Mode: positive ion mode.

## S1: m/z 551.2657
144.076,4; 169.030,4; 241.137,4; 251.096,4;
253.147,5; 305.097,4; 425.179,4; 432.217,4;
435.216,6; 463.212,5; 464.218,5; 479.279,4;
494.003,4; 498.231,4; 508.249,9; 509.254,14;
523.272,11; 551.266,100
Losses from the precursor: CO to 523.272, C2H2O to 509.254. Elutes at 504 s.

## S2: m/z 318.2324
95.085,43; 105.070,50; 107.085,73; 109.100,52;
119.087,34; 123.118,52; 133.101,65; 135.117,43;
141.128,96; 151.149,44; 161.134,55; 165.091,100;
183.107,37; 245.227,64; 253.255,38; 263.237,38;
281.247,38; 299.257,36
Small ions: 151.149 C11H19+, 141.128 C9H17O+, 123.118 C9H15+, 105.070 C8H9+, 95.085 C7H11+. Elutes at 513 s.

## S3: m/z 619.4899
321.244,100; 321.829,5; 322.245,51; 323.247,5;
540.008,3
Ion formula probably C36H68NaO6+. (p = 0.82). Elutes at 506 s.
Annotated peaks: 321.244 = C20H33O3+

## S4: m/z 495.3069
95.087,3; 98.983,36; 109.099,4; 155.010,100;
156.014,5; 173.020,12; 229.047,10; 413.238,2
Likely formula C24H47O8P ([M+H]+, ion C24H48O8P+). Likely class: Glycerophospholipids. (p = 0.96). Elutes at 475 s.
Annotated peaks: 98.983 = H4O4P+; 155.010 = C3H8O5P+; 173.020 = C3H10O6P+; 229.047 = C6H14O7P+

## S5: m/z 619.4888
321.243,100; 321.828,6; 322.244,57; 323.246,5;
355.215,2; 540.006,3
Ion formula probably C36H68NaO6+. (p = 0.82). Elutes at 508 s.
Annotated peaks: 321.243 = C20H33O3+

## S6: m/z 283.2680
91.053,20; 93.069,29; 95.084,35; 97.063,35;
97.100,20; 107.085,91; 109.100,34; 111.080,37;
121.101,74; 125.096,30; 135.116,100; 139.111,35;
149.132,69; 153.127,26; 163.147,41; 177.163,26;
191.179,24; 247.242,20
Not annotated. Elutes at 488 s.

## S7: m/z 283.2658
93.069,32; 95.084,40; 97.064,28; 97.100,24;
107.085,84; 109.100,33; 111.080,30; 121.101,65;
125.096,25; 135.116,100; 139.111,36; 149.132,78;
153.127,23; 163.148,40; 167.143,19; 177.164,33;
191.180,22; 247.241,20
The ion is C18H35O2+. This scan alone may not settle the call. (p = 0.96). Elutes at 486 s.
Annotated peaks: 93.069 = C7H9+ loss of C11H26O2; 95.084 = C7H11+ loss of C11H24O2; 97.064 = C6H9O+ loss of C12H26O; 97.100 = C7H13+ loss of C11H22O2; 107.085 = C8H11+ loss of C10H24O2; 109.100 = C8H13+ loss of C10H22O2; 111.080 = C7H11O+ loss of C11H24O; 121.101 = C9H13+ loss of C9H22O2; 125.096 = C8H13O+ loss of C10H22O; 135.116 = C10H15+ loss of C8H20O2; 139.111 = C9H15O+ loss of C9H20O; 149.132 = C11H17+ loss of C7H18O2; 153.127 = C10H17O+ loss of C8H18O; 167.143 = C11H19O+ loss of C7H16O; 247.241 = C18H31+ loss of 2 H2O

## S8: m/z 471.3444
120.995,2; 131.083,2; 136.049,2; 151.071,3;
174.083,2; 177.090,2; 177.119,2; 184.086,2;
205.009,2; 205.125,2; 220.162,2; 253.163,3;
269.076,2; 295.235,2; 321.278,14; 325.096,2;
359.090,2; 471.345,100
Ion formula probably C30H47O4+. This scan alone may not settle the call. Elutes at 519 s.

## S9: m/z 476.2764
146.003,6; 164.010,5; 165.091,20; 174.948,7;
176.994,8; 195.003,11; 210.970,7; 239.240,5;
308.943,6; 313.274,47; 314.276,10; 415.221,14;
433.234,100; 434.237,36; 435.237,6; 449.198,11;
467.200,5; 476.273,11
Likely the lipid LPE 16:0 (C21H44NO7P, [M+Na]+). (p = 0.73). Elutes at 420 s.
Annotated peaks: 165.091 = C10H13O2+; 195.003 = C3H9NaO6P+; 313.274 = C19H37O3+ loss of C2H7NNaO4P; 415.221 = C19H37NaO6P+ loss of C2H7NO; 433.234 = C19H39NaO7P+ loss of C2H5N; 476.273 = C21H44NNaO7P+ (precursor)

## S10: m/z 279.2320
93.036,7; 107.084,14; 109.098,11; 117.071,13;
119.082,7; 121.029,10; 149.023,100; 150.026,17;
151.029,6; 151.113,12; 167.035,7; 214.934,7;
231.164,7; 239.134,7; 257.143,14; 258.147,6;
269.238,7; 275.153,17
Ion formula probably C18H31O2+. May be an in-source fragment. Much of the strong signal is not assigned to this ion. Elutes at 471 s.

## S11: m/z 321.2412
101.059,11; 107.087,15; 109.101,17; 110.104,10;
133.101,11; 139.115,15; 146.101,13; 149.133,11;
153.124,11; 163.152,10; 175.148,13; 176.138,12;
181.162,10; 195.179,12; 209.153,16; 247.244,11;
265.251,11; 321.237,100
The ion is C18H34NaO3+. This ion alone may not settle the call. Elutes at 498 s.

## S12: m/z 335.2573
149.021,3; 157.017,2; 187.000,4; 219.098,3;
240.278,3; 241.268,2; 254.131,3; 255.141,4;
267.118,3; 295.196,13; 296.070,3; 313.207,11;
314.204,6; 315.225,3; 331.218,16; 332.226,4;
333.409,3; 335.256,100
The ion is C19H36NaO3+. This ion alone may not settle the call. Elutes at 600 s.

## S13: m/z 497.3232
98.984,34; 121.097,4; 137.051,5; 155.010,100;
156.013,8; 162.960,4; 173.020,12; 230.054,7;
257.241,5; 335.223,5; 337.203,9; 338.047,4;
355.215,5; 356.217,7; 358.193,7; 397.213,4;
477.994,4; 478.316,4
Tentatively the lipid LPG O-18:1 (C24H49O8P, [M+H]+). (p = 0.59). Elutes at 516 s.
Annotated peaks: 98.984 = H4O4P+; 155.010 = C3H8O5P+; 173.020 = C3H10O6P+

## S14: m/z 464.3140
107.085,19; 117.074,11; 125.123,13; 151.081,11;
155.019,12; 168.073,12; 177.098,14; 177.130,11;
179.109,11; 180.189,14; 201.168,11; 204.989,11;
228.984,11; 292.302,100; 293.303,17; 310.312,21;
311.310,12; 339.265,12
Ion formula probably C23H47NO6P+. This scan alone may not settle the call. (p = 0.86). Elutes at 450 s.
Annotated peaks: 107.085 = C8H11+; 292.302 = C20H38N+ loss of C3H9O6P; 310.312 = C20H40NO+ loss of C3H7O5P; 339.265 = C17H40O4P+ loss of C6H7NO2

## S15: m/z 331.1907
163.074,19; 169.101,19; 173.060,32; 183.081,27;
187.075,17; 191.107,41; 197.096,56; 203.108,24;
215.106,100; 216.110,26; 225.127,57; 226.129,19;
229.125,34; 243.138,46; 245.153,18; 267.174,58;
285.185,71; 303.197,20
[M+H]+ of C20H26O4; a weak lead is CC(C)c1cc(O)c2c(c1O)C1CC3C(C)(C)CCCC23C(=O)O1 or something close to it. Likely class: Prenol lipids. (p = 0.51). Elutes at 395 s.
Candidates for C20H26O4 [M+H]+, with the chance of each: 30% Carnosol, CC(C)c1cc2c(c(O)c1O)C13CCCC(C)(C)C1CC2OC3=O; 5% CC(C)c1cc2c(c(O)c1O)C1C3CCC(C)(C)C1CC2OC3=O; 4% CC(C)c1cc(O)c2c(c1O)C1CC3C(C)(C)CCCC23C(=O)O1; 3% CC(C)C1=CC(=O)C2=C(CCC3C(C)(C)CCCC23C(=O)O)C1=O; 58% other
Annotated peaks: 163.074 = C10H11O2+ loss of C10H16O2; 169.101 = C13H13+ loss of C7H14O4; 173.060 = C11H9O2+ loss of C9H18O2; 183.081 = C13H11O+ loss of C7H16O3; 187.075 = C12H11O2+ loss of C8H16O2; 191.107 = C12H15O2+ loss of C8H12O2; 197.096 = C14H13O+ loss of C6H14O3; 203.108 = C13H15O2+ loss of C7H12O2; 215.106 = C14H15O2+ loss of C6H12O2; 225.127 = C16H17O+ loss of C4H10O3; 243.138 = C16H19O2+ loss of C4H8O2; 245.153 = C16H21O2+ loss of C4H6O2; 267.174 = C19H23O+ loss of CH2O2 + H2O; 285.185 = C19H25O2+ loss of CH2O2; 303.197 = C19H27O3+ loss of CO

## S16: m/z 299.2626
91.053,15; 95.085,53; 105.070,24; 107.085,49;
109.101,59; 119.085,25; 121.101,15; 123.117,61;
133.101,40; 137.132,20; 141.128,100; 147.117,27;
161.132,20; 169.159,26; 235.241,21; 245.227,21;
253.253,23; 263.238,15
No confident match or formula. Elutes at 506 s.

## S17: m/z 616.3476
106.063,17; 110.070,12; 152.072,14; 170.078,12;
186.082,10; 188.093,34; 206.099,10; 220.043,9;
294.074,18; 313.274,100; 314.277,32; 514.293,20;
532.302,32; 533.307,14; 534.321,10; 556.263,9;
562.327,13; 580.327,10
Ion formula probably C27H55NO12P+. This spectrum alone may not be enough to confirm it. (p = 0.64). Elutes at 405 s.
Candidates for C27H54NO12P [M+H]+, with the chance of each: 18% CCCCCCCCCCCCCCCC(=O)OCC(O)COP(=O)(O)OCCNCC1(O)OCC(O)C(O)C1O; 11% CCCCCCCCCCCCCCCC(=O)OC(CO)COP(=O)(O)OCCNCC1(O)OCC(O)C(O)C1O; 71% other
Annotated peaks: 106.063 = C7H8N+; 313.274 = C19H37O3+; 514.293 = C26H45NO7P+ loss of CH10O5; 532.302 = C26H47NO8P+ loss of CH8O4; 580.327 = C27H51NO10P+ loss of 2 H2O

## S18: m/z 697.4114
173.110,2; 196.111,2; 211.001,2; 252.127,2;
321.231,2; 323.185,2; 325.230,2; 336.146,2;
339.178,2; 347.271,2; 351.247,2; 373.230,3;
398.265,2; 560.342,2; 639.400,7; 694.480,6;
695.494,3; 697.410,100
Ion formula probably C35H63NaO10P+. This ion alone may not settle the call. (p = 0.62). Elutes at 476 s.

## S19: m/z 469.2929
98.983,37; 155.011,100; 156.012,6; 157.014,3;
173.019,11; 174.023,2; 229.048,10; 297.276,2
Tentatively the lipid LPG O-16:1 (C22H45O8P, [M+H]+). (p = 0.67). Elutes at 456 s.
Annotated peaks: 98.983 = H4O4P+; 155.011 = C3H8O5P+; 173.019 = C3H10O6P+

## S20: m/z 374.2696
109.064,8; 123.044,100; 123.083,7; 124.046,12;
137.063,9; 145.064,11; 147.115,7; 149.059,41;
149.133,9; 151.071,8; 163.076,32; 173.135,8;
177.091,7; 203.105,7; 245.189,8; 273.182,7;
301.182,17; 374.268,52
Ion formula probably C23H36NO3+. (p = 0.77). Elutes at 434 s.
Annotated peaks: 109.064 = C7H9O+; 123.044 = C7H7O2+; 145.064 = C10H9O+; 149.059 = C9H9O2+; 149.133 = C11H17+; 163.076 = C10H11O2+; 177.091 = C11H13O2+ loss of C12H23NO; 203.105 = C13H15O2+ loss of C10H21NO; 245.189 = C17H25O+ loss of C6H11NO2; 301.182 = C19H25O3+ loss of C4H11N; 374.268 = C23H36NO3+ (precursor)

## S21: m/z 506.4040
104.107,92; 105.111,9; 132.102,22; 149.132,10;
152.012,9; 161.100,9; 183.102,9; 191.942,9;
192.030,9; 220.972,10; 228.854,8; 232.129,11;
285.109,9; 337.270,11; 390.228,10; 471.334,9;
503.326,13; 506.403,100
Small ions: 149.132 C11H17+, 104.107 C5H14NO+. Ranked ion formulas (unconfirmed): C27H56NO7+ (score 0.30, explains 55%). Elutes at 431 s.

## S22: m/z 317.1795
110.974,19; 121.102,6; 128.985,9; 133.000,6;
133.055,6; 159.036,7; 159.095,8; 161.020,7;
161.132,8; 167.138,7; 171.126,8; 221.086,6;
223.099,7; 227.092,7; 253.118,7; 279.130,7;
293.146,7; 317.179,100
Small ions: 161.132 C12H17+, 121.102 C9H13+. Elutes at 538 s.

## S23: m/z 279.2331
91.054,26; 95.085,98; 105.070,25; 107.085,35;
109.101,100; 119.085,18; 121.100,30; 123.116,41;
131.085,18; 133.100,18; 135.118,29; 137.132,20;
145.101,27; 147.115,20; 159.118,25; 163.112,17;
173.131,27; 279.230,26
Tentatively the lipid FA 18:3 (C18H30O2, [M+H]+). (p = 0.52). Elutes at 538 s.
Annotated peaks: 91.054 = C7H7+ loss of C11H24O2; 95.085 = C7H11+ loss of C11H20O2; 105.070 = C8H9+ loss of C10H22O2; 107.085 = C8H11+ loss of C10H20O2; 109.101 = C8H13+ loss of C10H18O2; 119.085 = C9H11+ loss of C9H20O2; 121.100 = C9H13+ loss of C9H18O2; 123.116 = C9H15+ loss of C9H16O2; 131.085 = C10H11+ loss of C8H20O2; 133.100 = C10H13+ loss of C8H18O2; 135.118 = C10H15+ loss of C8H16O2; 137.132 = C10H17+ loss of C8H14O2; 145.101 = C11H13+ loss of C7H18O2; 147.115 = C11H15+ loss of C7H16O2; 163.112 = C11H15O+ loss of C7H16O; 279.230 = C18H31O2+ (precursor)

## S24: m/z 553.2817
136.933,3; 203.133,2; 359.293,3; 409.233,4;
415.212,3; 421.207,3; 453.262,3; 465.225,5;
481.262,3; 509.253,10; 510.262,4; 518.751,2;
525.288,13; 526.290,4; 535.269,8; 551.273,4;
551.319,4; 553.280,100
Losses from the precursor: H2O to 535.269, CO to 525.288. Elutes at 452 s.

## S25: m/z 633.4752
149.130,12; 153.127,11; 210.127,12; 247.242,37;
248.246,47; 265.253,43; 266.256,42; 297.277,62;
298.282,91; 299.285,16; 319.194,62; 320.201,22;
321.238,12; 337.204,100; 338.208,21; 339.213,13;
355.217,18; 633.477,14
Ion formula probably C35H69O7S+. (p = 0.63). Elutes at 582 s.
Annotated peaks: 153.127 = C10H17O+; 247.242 = C18H31+; 265.253 = C18H33O+; 297.277 = C19H37O2+; 319.194 = C16H31O4S+; 337.204 = C16H33O5S+; 355.217 = C16H35O6S+; 633.477 = C35H69O7S+ (precursor)

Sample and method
Species: Homo sapiens
Mass spectrometer: maXis
Method: organic extract, maXis
Material: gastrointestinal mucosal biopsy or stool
Dataset: Human dataset
